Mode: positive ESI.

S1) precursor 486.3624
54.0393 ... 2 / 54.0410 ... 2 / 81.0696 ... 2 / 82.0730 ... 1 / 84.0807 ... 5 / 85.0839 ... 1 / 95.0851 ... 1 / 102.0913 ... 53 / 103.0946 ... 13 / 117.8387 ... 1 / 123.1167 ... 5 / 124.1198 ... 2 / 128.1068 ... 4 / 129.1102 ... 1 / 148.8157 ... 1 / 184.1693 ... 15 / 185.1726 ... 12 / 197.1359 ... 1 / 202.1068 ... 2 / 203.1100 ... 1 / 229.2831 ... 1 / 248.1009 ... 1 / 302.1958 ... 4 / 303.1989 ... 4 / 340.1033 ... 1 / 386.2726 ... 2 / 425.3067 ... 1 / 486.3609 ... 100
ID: Ion C26H49N2O6+, likely [M+H]+ of C26H48N2O6; structure open. The selected precursor is its M+1 isotope peak. tR 46 s.

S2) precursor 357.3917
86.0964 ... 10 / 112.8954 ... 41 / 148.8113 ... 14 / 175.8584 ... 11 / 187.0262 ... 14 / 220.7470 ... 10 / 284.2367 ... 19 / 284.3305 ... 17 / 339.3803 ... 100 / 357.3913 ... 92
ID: Losses from the precursor: H2O to 339.3803. Small ions: 86.0964 C5H12N+. tR 53 s.

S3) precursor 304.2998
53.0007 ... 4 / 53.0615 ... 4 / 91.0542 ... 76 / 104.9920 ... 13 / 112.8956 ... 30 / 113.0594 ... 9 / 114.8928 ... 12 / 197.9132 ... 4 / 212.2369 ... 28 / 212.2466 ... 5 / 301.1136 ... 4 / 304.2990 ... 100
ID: Small ions: 91.0542 C7H7+. Often a marker: 91.0542 (benzyl or tropylium); isomers are possible. tR 55 s.

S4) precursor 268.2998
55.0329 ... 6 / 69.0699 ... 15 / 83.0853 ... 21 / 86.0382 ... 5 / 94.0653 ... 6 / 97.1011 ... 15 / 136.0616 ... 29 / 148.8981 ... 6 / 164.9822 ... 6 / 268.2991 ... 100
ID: The ion is C18H38N+. tR 58 s.

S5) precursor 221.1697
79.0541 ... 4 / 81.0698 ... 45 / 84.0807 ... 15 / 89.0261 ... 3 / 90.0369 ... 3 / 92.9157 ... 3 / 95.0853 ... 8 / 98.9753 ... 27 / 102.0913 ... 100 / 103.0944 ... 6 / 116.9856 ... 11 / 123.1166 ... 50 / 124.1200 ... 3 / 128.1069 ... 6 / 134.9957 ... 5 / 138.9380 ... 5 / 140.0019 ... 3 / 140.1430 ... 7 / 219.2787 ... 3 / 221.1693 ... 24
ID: Small ions: 102.0913 C5H12NO+. tR 71 s.

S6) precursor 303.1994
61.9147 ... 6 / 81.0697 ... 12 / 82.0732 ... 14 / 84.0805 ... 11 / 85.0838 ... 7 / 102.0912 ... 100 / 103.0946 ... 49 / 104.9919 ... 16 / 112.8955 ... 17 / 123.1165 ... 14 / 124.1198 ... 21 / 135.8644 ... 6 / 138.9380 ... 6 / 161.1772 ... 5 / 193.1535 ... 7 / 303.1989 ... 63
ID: Best ion formula, uncertain: C15H28NO5+. The selected precursor is its M+1 isotope peak. tR 74 s.

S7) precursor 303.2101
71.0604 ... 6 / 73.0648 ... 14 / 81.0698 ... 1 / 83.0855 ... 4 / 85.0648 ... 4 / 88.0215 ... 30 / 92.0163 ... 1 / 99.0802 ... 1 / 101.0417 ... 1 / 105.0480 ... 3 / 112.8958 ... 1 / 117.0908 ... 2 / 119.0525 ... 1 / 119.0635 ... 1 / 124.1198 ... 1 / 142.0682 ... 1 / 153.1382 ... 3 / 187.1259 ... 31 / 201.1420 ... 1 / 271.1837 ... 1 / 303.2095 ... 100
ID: Small ions: 153.1382 C9H17N2+, 117.0908 C6H13O2+, 85.0648 C5H9O+, 83.0855 C6H11+, 73.0648 C4H9O+, 71.0604 C3H7N2+. Formula candidates: C15H31N2O2S+, score 0.24. tR 88 s.

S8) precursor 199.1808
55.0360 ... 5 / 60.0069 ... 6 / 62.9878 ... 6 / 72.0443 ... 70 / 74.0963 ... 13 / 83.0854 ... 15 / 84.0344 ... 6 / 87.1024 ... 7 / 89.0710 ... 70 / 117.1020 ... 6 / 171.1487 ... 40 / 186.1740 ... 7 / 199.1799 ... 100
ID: [M+H]+ of C11H22N2O, probably Cycluron, CN(C)C(=O)NC1CCCCCCC1. Class: Organic carbonic acids and derivatives. tR 89 s.
Chance of each structure for C11H22N2O [M+H]+: Cycluron, CN(C)C(=O)NC1CCCCCCC1: 0.81 | none of these: 0.19
Annotated peaks: 199.1799 C11H23N2O+ (precursor) | 171.1487 C9H19N2O+ | 117.1020 C5H13N2O+ | 89.0710 C3H9N2O+ | 83.0854 C6H11+ | 74.0963 C4H12N+ | 72.0443 C3H6NO+

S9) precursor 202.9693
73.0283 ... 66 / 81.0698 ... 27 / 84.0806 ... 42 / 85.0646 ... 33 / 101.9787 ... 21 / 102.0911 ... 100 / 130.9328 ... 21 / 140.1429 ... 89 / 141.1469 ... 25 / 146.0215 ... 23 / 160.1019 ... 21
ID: No confident match or formula. tR 128 s.

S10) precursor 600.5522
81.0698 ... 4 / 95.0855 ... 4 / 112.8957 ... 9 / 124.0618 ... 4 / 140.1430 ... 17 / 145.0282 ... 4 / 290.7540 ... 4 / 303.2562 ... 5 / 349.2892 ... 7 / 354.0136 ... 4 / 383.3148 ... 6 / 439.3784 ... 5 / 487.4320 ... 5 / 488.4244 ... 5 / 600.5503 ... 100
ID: Small ions: 140.1430 C9H18N+, 95.0855 C7H11+, 81.0698 C6H9+. tR 135 s.

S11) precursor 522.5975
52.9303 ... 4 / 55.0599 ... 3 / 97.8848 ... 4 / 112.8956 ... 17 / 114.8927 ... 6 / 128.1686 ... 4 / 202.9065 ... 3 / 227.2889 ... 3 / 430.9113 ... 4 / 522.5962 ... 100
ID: Best ion formula, uncertain: C36H76N+. tR 200 s.

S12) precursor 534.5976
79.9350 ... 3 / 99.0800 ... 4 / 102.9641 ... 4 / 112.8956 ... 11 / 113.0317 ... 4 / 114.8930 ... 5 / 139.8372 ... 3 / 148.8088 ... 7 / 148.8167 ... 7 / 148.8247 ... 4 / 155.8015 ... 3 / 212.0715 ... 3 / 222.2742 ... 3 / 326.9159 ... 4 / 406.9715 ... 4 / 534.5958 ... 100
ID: Reads as inorganic or metal-containing ion. tR 203 s.

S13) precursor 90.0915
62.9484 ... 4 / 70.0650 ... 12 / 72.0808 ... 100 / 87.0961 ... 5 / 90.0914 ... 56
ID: [M+H]+ of C4H11NO, probably Dimethylethanolamine, CN(C)CCO. Class: Organonitrogen compounds. tR 214 s.
Chance of each structure for C4H11NO [M+H]+: Dimethylethanolamine, CN(C)CCO: 0.80 | none of these: 0.20
Annotated peaks: 90.0914 C4H12NO+ (precursor) | 72.0808 C4H10N+

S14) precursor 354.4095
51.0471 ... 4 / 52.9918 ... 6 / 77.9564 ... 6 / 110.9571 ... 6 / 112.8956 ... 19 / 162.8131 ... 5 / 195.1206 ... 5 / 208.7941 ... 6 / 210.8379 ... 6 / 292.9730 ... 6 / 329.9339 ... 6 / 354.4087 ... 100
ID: Best ion formula, uncertain: C24H52N+. tR 233 s.

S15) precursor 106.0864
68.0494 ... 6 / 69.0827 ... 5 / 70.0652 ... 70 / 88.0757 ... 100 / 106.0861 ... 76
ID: [M+H]+ of C4H11NO2, probably Diethanolamine, OCCNCCO. Class: Organonitrogen compounds. tR 295 s.
Chance of each structure for C4H11NO2 [M+H]+: Diethanolamine, OCCNCCO: 0.87 | none of these: 0.13
Annotated peaks: 106.0861 C4H12NO2+ (precursor) | 88.0757 C4H10NO+ | 70.0652 C4H8N+

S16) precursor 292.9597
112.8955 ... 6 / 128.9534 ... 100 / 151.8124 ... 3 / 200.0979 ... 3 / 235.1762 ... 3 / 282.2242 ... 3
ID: Reads as inorganic or metal-containing ion. tR 353 s.

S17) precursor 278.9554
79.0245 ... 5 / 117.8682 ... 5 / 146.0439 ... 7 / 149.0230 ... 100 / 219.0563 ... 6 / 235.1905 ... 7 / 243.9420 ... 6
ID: Best ion formula, uncertain: C10H5FNaO3S2+. tR 729 s.
Annotated peaks: 149.0230 C8H5O3+

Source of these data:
MS platform: Thermo Fusion
Run details: run type: standard; material: metabolite standards; method: positive ion mode
Study: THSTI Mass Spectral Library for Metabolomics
Tags: metabolomics, standards
